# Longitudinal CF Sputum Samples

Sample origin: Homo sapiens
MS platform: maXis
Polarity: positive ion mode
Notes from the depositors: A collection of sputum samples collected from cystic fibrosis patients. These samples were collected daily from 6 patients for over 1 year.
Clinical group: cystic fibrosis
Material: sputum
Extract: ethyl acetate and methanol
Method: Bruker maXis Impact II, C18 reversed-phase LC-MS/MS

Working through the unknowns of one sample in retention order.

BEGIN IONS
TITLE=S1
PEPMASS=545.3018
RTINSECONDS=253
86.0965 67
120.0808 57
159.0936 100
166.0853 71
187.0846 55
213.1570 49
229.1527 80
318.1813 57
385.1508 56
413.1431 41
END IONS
Low-mass fragments fit 120.0808 C8H10N+, 86.0965 C5H12N+. Often a marker: 120.0808 (phenylalanine immonium), 86.0965 (leucine or isoleucine immonium); isomers are possible. Formula: undetermined. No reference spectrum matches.

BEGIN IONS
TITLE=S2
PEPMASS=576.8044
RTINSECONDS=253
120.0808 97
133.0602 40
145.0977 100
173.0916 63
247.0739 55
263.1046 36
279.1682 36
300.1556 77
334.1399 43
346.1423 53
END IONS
Low-mass fragments fit 173.0916 C7H13N2O3+, 120.0808 C8H10N+. Often a marker: 120.0808 (phenylalanine immonium); isomers are possible. Formula: undetermined. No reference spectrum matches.

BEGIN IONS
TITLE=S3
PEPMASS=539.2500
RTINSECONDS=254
86.0955 13 C5H12N+
120.0810 29 C8H10N+
129.1031 13
136.0732 15
166.0840 13 C7H10N4O+•
173.1266 14
204.0990 16
231.1106 24
249.1214 27
263.1378 100 C14H19N2O3+
END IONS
Ion formula probably C28H35N4O7+. This scan alone may not settle the call.

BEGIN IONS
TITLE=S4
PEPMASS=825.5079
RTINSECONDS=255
227.1749 5 C12H23N2O2+
284.1236 10
397.2088 18 C19H25N8O2+
486.2549 100 C21H36N5O8+
487.2570 22
599.3361 16
600.3403 4
623.3712 10 C25H51N8O10+
736.4552 6 C36H62N7O9+ (C3H7NO2 lost)
825.5077 20 C39H69N8O11+ (precursor)
END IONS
Ion formula probably C39H69N8O11+.

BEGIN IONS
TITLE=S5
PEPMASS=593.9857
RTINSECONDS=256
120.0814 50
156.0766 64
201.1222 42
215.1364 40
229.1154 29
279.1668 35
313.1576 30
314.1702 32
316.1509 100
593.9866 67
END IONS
Formula: undetermined. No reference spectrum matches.

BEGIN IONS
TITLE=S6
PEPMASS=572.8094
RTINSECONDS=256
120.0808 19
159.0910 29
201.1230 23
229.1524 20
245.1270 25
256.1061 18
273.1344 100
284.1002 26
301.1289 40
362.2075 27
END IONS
Low-mass fragments fit 159.0910 C10H11N2+, 120.0808 C8H10N+. Often a marker: 159.0910 (tryptophan immonium), 120.0808 (phenylalanine immonium); isomers are possible. Formula: undetermined. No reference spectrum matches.

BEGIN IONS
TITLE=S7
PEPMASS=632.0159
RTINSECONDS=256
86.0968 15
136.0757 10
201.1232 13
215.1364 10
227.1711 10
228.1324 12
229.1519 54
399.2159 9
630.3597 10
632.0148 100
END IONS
Low-mass fragments fit 136.0757 C8H10NO+, 86.0968 C5H12N+. Often a marker: 136.0757 (tyrosine immonium), 86.0968 (leucine or isoleucine immonium); isomers are possible. Formula: undetermined. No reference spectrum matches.

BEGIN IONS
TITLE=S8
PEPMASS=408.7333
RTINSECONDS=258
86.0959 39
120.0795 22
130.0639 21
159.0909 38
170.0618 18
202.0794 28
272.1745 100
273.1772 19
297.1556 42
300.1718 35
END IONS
Low-mass fragments fit 159.0909 C10H11N2+, 86.0959 C5H12N+. Often a marker: 159.0909 (tryptophan immonium), 86.0959 (leucine or isoleucine immonium); isomers are possible. Formula: undetermined. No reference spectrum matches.

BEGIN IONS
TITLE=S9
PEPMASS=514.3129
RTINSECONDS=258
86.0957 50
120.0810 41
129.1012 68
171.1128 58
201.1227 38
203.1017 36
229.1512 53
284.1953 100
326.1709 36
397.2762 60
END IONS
Low-mass fragments fit 120.0810 C8H10N+, 86.0957 C5H12N+. Often a marker: 120.0810 (phenylalanine immonium), 86.0957 (leucine or isoleucine immonium); isomers are possible. Formula: undetermined. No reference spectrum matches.

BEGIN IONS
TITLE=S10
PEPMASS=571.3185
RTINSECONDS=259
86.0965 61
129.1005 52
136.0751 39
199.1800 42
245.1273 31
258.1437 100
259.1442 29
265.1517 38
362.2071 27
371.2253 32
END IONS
Low-mass fragments fit 136.0751 C8H10NO+, 86.0965 C5H12N+. Often a marker: 136.0751 (tyrosine immonium), 86.0965 (leucine or isoleucine immonium); isomers are possible. Formula: undetermined. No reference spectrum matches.

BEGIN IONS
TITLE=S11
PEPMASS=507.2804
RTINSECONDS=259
86.0944 11
110.0699 16
120.0797 28 C8H10N+
129.0999 25
166.0858 14 C9H12NO2+
187.1445 10
199.1823 10
201.1223 100 C9H17N2O3+
229.1183 10 C10H17N2O4+
263.1389 9 C14H19N2O3+
END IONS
C25H39N4O7+; most likely C25H38N4O7 as [M+H]+. No structure assigned.
Ranked candidates for C25H38N4O7 [M+H]+: CC(C)CC(NC(=O)C(NC(=O)C(N)CCC(=O)O)C(C)C)C(=O)NC(Cc1ccccc1)C(=O)O 0.21; CCC(C)C(NC(=O)C(NC(=O)C(N)CCC(=O)O)C(C)C)C(=O)NC(Cc1ccccc1)C(=O)O (in silico) 0.03; something else 0.76

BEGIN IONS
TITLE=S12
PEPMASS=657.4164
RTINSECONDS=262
86.0961 25 C5H12N+
187.0712 33
199.1786 56
227.1728 72
245.1851 40 C12H25N2O3+
284.1944 45 C12H24N6O2+•
300.1548 100 C13H22N3O5+
385.2421 25
413.2389 81 C19H33N4O6+
657.4149 43 C31H57N6O9+ (precursor)
END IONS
C31H57N6O9+; most likely C31H56N6O9 as [M+H]+. No structure assigned.

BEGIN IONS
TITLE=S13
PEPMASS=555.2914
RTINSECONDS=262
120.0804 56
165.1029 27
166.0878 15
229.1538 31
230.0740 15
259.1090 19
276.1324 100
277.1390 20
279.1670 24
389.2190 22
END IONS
Low-mass fragments fit 120.0804 C8H10N+. Often a marker: 120.0804 (phenylalanine immonium); isomers are possible. Formula: undetermined. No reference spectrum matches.

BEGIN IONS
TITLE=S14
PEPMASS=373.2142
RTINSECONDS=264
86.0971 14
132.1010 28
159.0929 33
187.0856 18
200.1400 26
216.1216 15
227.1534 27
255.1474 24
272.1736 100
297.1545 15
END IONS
Formula: undetermined. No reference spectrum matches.

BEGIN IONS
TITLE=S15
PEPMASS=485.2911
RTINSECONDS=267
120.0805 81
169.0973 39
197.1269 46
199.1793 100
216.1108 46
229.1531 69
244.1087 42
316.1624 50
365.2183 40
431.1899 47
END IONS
Low-mass fragments fit 120.0805 C8H10N+. Often a marker: 120.0805 (phenylalanine immonium); isomers are possible. Formula: undetermined. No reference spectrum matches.

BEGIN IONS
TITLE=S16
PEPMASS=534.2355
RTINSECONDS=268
120.0807 19 C8H10N+
130.0639 15 C9H8N+
132.0804 14 C9H10N+
144.0817 16
159.0915 100 C10H11N2+
160.0952 17
170.0610 12
187.0876 19
201.1218 15 C9H17N2O3+
335.1344 24 C15H19N4O5+
END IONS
C28H32N5O6+; most likely C28H31N5O6 as [M+H]+. No structure assigned. This scan alone may not settle the call.
Ranked candidates for C28H31N5O6 [M+H]+: CC(NC(=O)C1CCC(=O)N1)C(=O)NC(Cc1c[nH]c2ccccc12)C(=O)NC(Cc1ccccc1)C(=O)O (in silico) 0.12; something else 0.88

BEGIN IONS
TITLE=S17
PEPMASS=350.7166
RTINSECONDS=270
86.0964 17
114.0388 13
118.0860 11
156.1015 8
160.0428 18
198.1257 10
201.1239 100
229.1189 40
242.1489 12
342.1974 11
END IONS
Low-mass fragments fit 118.0860 C5H12NO2+, 86.0964 C5H12N+. Often a marker: 86.0964 (leucine or isoleucine immonium); isomers are possible. Formula: undetermined. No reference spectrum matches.

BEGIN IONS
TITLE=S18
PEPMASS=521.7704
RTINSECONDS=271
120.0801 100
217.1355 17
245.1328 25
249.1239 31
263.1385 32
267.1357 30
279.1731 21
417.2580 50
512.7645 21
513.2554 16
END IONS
Low-mass fragments fit 120.0801 C8H10N+. Often a marker: 120.0801 (phenylalanine immonium); isomers are possible. Formula: undetermined. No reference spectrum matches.

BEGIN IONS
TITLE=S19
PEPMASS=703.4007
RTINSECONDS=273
86.0953 17 C5H12N+
120.0799 20 C8H10N+
129.1014 31 C6H13N2O+
215.1401 60 C13H17N3+•
229.1149 19
235.1060 32
263.1004 72 C11H13N5O3+•
263.1382 39 C14H19N2O3+
328.1861 20 C15H26N3O5+
376.1867 100
END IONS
C35H55N6O9+; most likely C35H54N6O9 as [M+H]+. No structure assigned. This scan alone may not settle the call.

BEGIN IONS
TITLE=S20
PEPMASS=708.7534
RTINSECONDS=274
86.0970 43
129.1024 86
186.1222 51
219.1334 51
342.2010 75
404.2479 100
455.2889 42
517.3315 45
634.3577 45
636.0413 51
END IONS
Low-mass fragments fit 129.1024 C6H13N2O+. Formula: undetermined. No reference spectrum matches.

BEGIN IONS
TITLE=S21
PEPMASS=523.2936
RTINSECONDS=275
120.0803 63 C8H10N+
159.0887 10
166.0868 12
186.1224 10 C8H16N3O2+
217.1360 100 C10H21N2OS+
218.1409 15
219.1434 13
245.1341 24 C16H21S+
263.1364 11
279.1717 10
END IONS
C26H43N4O5S+; most likely C26H42N4O5S as [M+H]+. No structure assigned.

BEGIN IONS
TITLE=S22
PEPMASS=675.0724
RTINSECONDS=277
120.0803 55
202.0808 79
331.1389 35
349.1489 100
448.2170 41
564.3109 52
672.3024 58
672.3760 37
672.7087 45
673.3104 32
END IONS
Low-mass fragments fit 120.0803 C8H10N+. Often a marker: 120.0803 (phenylalanine immonium); isomers are possible. Formula: undetermined. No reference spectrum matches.

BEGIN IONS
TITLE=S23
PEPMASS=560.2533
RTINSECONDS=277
120.0822 45
132.0780 15
144.0794 15 C10H10N+
159.0913 100 C10H11N2+
160.0954 18
167.0778 36
187.0849 16 C9H9N5+•
229.1530 16 C11H21N2O3+
263.1348 16 C9H19N4O5+
301.1511 38
END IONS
C27H38N5O6S+; most likely C27H37N5O6S as [M+H]+. No structure assigned. This scan alone may not settle the call.

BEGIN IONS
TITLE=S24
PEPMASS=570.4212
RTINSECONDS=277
120.0789 36
129.1024 50 C6H13N2O+
159.0920 29 C10H11N2+
185.1631 28
199.1791 53 C11H23N2O+
201.1237 39 C9H17N2O3+
227.1750 100 C12H23N2O2+
229.1175 23 C10H17N2O4+
229.1534 50 C11H21N2O3+
340.2581 45 C18H34N3O3+
END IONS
Ion formula probably C29H56N5O6+. This scan alone may not settle the call.
Ranked candidates for C29H55N5O6 [M+H]+: CC(C)CC(N)C(=O)NC(C(=O)NC(CC(C)C)C(=O)NC(CC(C)C)C(=O)NC(CC(C)C)C(=O)O)C(C)C 0.09; CCC(C)C(N)C(=O)NC(C(=O)NC(C(=O)NC(C(=O)NC(C(=O)O)C(C)C)C(C)CC)C(C)CC)C(C)CC 0.05; CCC(C)C(N)C(=O)NC(C(=O)NC(C(=O)NC(C(=O)NC(C(=O)O)C(C)CC)C(C)CC)C(C)CC)C(C)C 0.04; CCC(C)C(NC(=O)C(N)CC(C)C)C(=O)NC(C(=O)NC(C(=O)NC(C(=O)O)C(C)C)C(C)CC)C(C)CC (in silico) 0.03; something else 0.79

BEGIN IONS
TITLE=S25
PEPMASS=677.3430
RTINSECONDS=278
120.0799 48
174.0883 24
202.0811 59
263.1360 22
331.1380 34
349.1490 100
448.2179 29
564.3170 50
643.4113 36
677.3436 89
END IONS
Low-mass fragments fit 120.0799 C8H10N+. Often a marker: 120.0799 (phenylalanine immonium); isomers are possible. Formula: undetermined. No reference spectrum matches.

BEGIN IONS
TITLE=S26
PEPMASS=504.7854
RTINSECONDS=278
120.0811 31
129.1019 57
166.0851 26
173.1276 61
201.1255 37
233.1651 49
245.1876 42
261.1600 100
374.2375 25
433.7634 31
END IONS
Low-mass fragments fit 129.1019 C6H13N2O+. Formula: undetermined. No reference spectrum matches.

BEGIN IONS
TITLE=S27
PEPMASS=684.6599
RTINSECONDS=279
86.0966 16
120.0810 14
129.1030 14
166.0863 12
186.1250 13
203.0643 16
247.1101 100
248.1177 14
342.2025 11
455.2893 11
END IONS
Low-mass fragments fit 166.0863 C9H12NO2+, 120.0810 C8H10N+, 86.0966 C5H12N+. Often a marker: 86.0966 (leucine or isoleucine immonium); isomers are possible. Formula: undetermined. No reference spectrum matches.

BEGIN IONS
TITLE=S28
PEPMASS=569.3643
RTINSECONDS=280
129.1014 11 C6H13N2O+
201.1226 44 C9H17N2O3+
229.1175 43 C10H17N2O4+
229.1538 100 C11H21N2O3+
230.1564 10
242.1492 22 C11H20N3O3+
342.2014 13 C16H28N3O5+
440.3233 16
470.2599 12 C21H36N5O7+ (C6H13N lost)
555.3833 13
END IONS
Ion formula probably C27H49N6O7+. This scan alone may not settle the call.

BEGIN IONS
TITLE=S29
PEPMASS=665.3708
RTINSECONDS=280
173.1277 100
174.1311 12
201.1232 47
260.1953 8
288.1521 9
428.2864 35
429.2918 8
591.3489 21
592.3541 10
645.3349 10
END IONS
Low-mass fragments fit 173.1277 C8H17N2O2+. Formula: undetermined. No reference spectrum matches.

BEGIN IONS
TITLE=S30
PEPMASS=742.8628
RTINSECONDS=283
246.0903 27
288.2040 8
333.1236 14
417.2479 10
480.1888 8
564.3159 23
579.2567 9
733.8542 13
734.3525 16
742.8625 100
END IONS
Formula: undetermined. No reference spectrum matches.
